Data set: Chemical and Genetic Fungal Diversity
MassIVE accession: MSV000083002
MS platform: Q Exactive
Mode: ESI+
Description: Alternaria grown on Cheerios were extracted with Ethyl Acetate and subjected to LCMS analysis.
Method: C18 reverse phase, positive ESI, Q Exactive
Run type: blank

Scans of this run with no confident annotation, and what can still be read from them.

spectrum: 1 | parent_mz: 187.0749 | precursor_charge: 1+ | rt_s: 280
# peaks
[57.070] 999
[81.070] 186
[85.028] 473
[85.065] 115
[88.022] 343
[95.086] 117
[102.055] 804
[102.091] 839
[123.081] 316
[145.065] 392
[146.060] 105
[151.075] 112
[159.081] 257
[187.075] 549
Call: Ion formula probably C12H11O2+.

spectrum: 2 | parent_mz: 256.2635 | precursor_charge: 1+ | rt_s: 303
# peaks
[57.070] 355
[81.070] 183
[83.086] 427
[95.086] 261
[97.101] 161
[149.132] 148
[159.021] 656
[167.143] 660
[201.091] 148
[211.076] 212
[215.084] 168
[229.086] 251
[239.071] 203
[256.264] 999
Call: Ion formula probably C16H34NO+.

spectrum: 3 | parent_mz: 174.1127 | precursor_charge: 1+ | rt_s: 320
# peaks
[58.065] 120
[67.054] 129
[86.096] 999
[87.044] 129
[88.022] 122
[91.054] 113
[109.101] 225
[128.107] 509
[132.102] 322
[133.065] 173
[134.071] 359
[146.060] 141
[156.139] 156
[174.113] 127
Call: C8H16NO3+; most likely C8H15NO3 as [M+H]+. No structure assigned. Class: Carboxylic acids and derivatives. (p = 0.71).
Candidates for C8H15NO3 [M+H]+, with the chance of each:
  N-Acetyl-allo-isoleucine, CCC(C)C(NC(C)=O)C(=O)O: 26%
  N-acetyl-l-leucine, CC(=O)NC(CC(C)C)C(=O)O: 10%
  N-acetyl-d-norleucine, CCCCC(NC(C)=O)C(=O)O: 5%
  something else: 59%

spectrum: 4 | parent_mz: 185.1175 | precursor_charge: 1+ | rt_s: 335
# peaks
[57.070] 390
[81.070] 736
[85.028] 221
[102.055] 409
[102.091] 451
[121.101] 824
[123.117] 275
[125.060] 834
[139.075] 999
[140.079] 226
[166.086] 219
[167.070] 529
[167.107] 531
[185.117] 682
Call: C10H17O3+; most likely C10H16O3 as [M+H]+. No structure assigned. (p = 0.88)

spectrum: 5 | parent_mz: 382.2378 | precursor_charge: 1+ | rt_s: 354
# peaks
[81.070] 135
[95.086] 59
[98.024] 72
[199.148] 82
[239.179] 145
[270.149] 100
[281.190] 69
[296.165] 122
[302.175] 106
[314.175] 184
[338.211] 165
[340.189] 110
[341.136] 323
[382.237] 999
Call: Composition C24H32NO3+; not identified further. (p = 1.00).
Candidates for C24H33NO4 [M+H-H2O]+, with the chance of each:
  Altersetin, CC=CC=CC1C=CC2CC(C)CCC2C1(C)C(O)=C1C(=O)NC(C(C)O)C1=O: 30%
  something else: 70%

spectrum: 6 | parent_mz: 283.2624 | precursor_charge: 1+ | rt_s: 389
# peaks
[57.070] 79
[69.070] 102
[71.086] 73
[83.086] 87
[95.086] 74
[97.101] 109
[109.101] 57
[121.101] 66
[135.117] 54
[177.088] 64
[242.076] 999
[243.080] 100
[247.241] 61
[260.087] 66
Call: Composition C18H35O2+; not identified further. Some main peaks are unassigned, so the spectrum may be mixed.

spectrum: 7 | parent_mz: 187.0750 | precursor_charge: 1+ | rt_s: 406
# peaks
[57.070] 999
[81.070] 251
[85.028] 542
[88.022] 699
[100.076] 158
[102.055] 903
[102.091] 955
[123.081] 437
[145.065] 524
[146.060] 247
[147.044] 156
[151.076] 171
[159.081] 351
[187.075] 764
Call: Ion formula probably C12H11O2+.

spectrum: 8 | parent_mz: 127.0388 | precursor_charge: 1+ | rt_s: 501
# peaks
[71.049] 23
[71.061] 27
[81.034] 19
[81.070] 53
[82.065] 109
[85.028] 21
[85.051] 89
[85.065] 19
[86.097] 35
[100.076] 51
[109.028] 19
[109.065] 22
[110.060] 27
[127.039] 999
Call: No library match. No formula scored well. Mass differences fit H2O to 109.028, C2H2O to 85.028, CH2O2 to 81.034. Low-mass fragments fit 109.028 C6H5O2+, 85.028 C4H5O2+, 71.049 C4H7O+.

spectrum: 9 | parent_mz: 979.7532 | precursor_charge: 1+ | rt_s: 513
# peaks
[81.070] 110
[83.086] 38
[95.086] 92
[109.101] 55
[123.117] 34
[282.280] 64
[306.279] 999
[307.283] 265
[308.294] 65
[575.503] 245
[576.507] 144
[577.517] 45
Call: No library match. No formula scored well. Low-mass fragments fit 109.101 C8H13+, 95.086 C7H11+, 81.070 C6H9+.

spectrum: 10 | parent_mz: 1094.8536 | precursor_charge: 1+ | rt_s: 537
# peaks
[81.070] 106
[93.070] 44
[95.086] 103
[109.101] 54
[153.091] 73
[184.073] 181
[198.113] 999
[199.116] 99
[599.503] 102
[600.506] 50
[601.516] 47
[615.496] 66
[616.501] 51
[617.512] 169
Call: Ion formula probably C67H117NO8P+.

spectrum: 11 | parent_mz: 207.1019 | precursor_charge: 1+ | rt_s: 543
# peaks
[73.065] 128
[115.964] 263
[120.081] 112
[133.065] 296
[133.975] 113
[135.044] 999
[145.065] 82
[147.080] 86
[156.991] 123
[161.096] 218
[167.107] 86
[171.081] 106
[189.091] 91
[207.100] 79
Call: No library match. Candidate ion formulas, none certain: C12H15O3+ (score 0.91, explains 55%). Mass differences fit 2 H2O to 171.081, CH2O2 to 161.096. Low-mass fragments fit 73.065 C4H9O+.

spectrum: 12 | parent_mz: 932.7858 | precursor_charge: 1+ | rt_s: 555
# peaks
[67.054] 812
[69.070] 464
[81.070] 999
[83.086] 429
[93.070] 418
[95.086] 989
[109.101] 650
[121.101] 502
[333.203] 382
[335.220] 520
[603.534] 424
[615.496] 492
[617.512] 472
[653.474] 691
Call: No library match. No formula scored well. Low-mass fragments fit 95.086 C7H11+, 81.070 C6H9+, 67.054 C5H7+.

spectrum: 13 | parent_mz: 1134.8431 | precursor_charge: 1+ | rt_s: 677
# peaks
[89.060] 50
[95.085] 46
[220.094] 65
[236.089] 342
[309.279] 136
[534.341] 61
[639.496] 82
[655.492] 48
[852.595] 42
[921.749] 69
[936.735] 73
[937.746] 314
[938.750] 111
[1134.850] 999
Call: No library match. No formula scored well. Low-mass fragments fit 95.085 C7H11+, 89.060 C4H9O2+.

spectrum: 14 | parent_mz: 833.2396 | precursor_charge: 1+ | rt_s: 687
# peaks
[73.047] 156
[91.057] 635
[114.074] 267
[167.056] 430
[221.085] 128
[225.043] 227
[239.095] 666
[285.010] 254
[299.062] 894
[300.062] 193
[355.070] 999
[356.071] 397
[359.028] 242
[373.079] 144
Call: Reads as siloxane background ion. (p = 0.95)
